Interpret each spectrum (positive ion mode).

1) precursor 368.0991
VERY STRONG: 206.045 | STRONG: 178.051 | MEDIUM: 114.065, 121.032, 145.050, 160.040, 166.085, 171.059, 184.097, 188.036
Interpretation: Precursor loses C6H10O5 to 206.045, C6H12O6 to 188.036. Low-mass fragments fit 145.050 C6H9O4+. No confident formula. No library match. It comes off at 43 s.

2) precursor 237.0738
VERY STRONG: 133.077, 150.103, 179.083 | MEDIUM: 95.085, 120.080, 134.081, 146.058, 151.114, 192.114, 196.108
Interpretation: Low-mass fragments fit 133.077 C8H9N2+. No confident formula. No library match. It comes off at 87 s.

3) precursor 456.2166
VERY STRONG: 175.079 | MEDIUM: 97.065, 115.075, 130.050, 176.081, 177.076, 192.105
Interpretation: Low-mass fragments fit 130.050 C5H8NO3+, 115.075 C6H11O2+, 97.065 C6H9O+. No confident formula. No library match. It comes off at 134 s.

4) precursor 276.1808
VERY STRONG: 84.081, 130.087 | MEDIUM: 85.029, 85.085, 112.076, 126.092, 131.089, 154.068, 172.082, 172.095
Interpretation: Tentative composition C13H26NO5+. Confidence 0.59. It comes off at 144 s.
Annotated peaks: 84.081 = C5H10N+ | 85.029 = C4H5O2+ | 112.076 = C6H10NO+ | 126.092 = C7H12NO+ | 130.087 = C6H12NO2+

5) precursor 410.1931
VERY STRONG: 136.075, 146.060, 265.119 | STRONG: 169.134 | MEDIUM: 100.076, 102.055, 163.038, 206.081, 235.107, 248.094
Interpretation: C19H28N3O7+; most likely C19H27N3O7 as [M+H]+. No structure assigned. Confidence 0.79. It comes off at 147 s.
Ranked candidates for C19H27N3O7 [M+H]+: 20% Glu-Tyr-Val, CC(C)C(NC(=O)C(Cc1ccc(O)cc1)NC(=O)C(N)CCC(=O)O)C(=O)O | 9% Tyr-Glu-Val, CC(C)C(NC(=O)C(CCC(=O)O)NC(=O)C(N)Cc1ccc(O)cc1)C(=O)O | 71% something else
Annotated peaks: 100.076 = C5H10NO+ | 102.055 = C4H8NO2+ | 136.075 = C8H10NO+ | 146.060 = C9H8NO+ | 163.038 = C7H5N3O2+• | 169.134 = C9H17N2O+ | 206.081 = C11H12NO3+ | 248.094 = C16H12N2O+• | 265.119 = C13H17N2O4+

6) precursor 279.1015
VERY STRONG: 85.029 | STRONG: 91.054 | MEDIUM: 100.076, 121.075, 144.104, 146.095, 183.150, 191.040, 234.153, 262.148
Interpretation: Low-mass fragments fit 100.076 C5H10NO+, 85.029 C4H5O2+. No confident formula. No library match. It comes off at 154 s.

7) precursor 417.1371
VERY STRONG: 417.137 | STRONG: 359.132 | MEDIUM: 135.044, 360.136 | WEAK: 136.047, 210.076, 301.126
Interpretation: No confident formula. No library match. It comes off at 159 s.

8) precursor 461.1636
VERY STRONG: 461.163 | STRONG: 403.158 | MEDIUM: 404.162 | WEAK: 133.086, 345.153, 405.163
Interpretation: Tentative composition C18H30NaO12+. This ion alone may not settle the call. Confidence 0.79. It comes off at 172 s.
Annotated peaks: 345.153 = C14H26NaO8+ | 403.158 = C16H28NaO10+ loss of C2H2O2 | 461.163 = precursor

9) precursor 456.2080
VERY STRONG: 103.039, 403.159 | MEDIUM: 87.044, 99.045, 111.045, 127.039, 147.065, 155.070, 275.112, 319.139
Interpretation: Tentative composition C18H34NO12+. Confidence 0.80. It comes off at 173 s.
Annotated peaks: 87.044 = C4H7O2+ | 99.045 = C5H7O2+ | 103.039 = C4H7O3+ | 111.045 = C6H7O2+ | 127.039 = C6H7O3+ | 147.065 = C6H11O4+ | 155.070 = C8H11O3+ | 319.139 = C14H23O8+

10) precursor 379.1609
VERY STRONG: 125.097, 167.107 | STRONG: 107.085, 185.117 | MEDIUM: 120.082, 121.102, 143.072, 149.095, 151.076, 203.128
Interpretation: Precursor loses C6H8O6 to 203.128. Low-mass fragments fit 167.107 C10H15O2+, 125.097 C8H13O+, 121.102 C9H13+, 107.085 C8H11+. No confident formula. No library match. It comes off at 178 s.

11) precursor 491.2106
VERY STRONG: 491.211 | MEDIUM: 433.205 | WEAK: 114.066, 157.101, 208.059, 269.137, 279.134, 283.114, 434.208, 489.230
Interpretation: Low-mass fragments fit 157.101 C12H13+, 114.066 C4H8N3O+. No confident formula. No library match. It comes off at 181 s.

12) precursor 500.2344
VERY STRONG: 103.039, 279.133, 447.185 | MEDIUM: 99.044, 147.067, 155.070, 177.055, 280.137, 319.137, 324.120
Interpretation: Low-mass fragments fit 147.067 C7H7N4+, 103.039 C4H7O3+, 99.044 C5H7O2+. No confident formula. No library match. It comes off at 183 s.

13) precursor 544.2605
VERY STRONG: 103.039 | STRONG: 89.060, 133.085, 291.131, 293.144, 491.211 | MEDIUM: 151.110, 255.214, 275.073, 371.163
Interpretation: Low-mass fragments fit 103.039 C4H7O3+, 89.060 C4H9O2+. No confident formula. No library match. It comes off at 191 s.

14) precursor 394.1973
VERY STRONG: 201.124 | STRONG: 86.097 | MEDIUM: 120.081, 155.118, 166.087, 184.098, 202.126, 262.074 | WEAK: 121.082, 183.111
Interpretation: Tentatively Asp-Leu-Phe, CC(C)CC(NC(=O)C(N)CC(=O)O)C(=O)NC(Cc1ccccc1)C(=O)O or a related isomer (C19H27N3O6, [M+H]+). Confidence 0.51. It comes off at 204 s.
Annotated peaks: 86.097 = C5H12N+ | 120.081 = C8H10N+ | 155.118 = C8H15N2O+ | 166.087 = C9H12NO2+ | 201.124 = C9H17N2O3+

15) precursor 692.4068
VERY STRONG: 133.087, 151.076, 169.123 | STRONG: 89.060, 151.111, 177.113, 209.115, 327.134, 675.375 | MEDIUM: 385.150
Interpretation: Low-mass fragments fit 169.123 C10H17O2+, 151.076 C9H11O2+, 89.060 C4H9O2+. No confident formula. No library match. It comes off at 209 s.

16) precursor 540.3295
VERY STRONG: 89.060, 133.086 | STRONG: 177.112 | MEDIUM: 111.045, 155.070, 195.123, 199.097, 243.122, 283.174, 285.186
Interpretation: Low-mass fragments fit 155.070 C8H11O3+, 133.086 C6H13O3+, 111.045 C6H7O2+, 89.060 C4H9O2+. No confident formula. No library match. It comes off at 221 s.

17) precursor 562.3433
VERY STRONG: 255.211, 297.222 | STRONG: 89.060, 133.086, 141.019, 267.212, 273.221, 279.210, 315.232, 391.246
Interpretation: Low-mass fragments fit 133.086 C6H13O3+, 89.060 C4H9O2+. No confident formula. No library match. It comes off at 226 s.

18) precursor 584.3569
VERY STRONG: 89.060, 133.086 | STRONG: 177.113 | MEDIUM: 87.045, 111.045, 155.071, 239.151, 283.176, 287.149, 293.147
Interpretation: Low-mass fragments fit 155.071 C8H11O3+, 133.086 C6H13O3+, 89.060 C4H9O2+. No confident formula. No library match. It comes off at 227 s.

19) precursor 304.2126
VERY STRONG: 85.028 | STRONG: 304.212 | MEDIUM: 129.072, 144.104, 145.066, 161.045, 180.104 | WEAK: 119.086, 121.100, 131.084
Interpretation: Tentative composition C15H30NO5+. This ion alone may not settle the call. Confidence 0.82. It comes off at 229 s.
Annotated peaks: 85.028 = C4H5O2+ | 119.086 = C9H11+ | 161.045 = C6H9O5+ | 304.212 = precursor

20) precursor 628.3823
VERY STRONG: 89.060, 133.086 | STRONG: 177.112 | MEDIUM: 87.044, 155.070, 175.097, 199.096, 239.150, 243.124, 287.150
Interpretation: Low-mass fragments fit 155.070 C8H11O3+, 133.086 C6H13O3+, 89.060 C4H9O2+, 87.044 C4H7O2+. No confident formula. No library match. It comes off at 232 s.

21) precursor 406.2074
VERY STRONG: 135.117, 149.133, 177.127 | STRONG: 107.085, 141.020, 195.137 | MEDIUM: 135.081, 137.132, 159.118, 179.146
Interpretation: C18H32NO9+; most likely C18H28O9 as [M+NH4]+. No structure assigned. This ion alone may not settle the call. Confidence 0.70. It comes off at 236 s.
Annotated peaks: 107.085 = C8H11+ | 135.081 = C9H11O+ | 135.117 = C10H15+ | 149.133 = C11H17+ | 177.127 = C12H17O+

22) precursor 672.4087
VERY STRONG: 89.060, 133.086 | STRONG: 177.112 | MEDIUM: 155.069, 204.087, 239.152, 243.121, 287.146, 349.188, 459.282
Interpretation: Low-mass fragments fit 133.086 C6H13O3+, 89.060 C4H9O2+. No confident formula. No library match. It comes off at 237 s.

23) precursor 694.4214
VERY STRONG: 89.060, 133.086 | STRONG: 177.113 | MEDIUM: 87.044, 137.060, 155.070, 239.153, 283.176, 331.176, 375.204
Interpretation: Low-mass fragments fit 155.070 C8H11O3+, 133.086 C6H13O3+, 89.060 C4H9O2+, 87.044 C4H7O2+. No confident formula. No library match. It comes off at 238 s.

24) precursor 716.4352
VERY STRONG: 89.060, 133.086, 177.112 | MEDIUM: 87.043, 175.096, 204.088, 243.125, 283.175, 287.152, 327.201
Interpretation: Low-mass fragments fit 133.086 C6H13O3+, 89.060 C4H9O2+. No confident formula. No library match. It comes off at 240 s.

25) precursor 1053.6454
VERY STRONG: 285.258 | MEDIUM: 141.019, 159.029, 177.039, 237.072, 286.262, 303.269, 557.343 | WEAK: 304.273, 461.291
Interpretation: Low-mass fragments fit 159.029 C6H7O5+, 141.019 C6H5O4+. No confident formula. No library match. It comes off at 308 s.

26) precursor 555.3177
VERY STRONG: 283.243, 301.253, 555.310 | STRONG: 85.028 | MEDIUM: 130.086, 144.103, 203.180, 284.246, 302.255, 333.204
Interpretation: Low-mass fragments fit 85.028 C4H5O2+. No confident formula. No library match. It comes off at 316 s.

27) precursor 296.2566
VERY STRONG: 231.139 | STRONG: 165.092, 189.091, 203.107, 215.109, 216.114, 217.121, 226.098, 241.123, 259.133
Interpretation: Tentative composition C16H35NNaO2+. This ion alone may not settle the call. Much of the strong signal is not assigned to this ion. It comes off at 318 s.

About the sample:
Species: Homo sapiens
MS platform: maXis
This injection: method: C18 RP-UHPLC, positive, Bruker maXis Impact; material: urine; clinical group: pregnant; treatment: before probiotic supplement
Dataset: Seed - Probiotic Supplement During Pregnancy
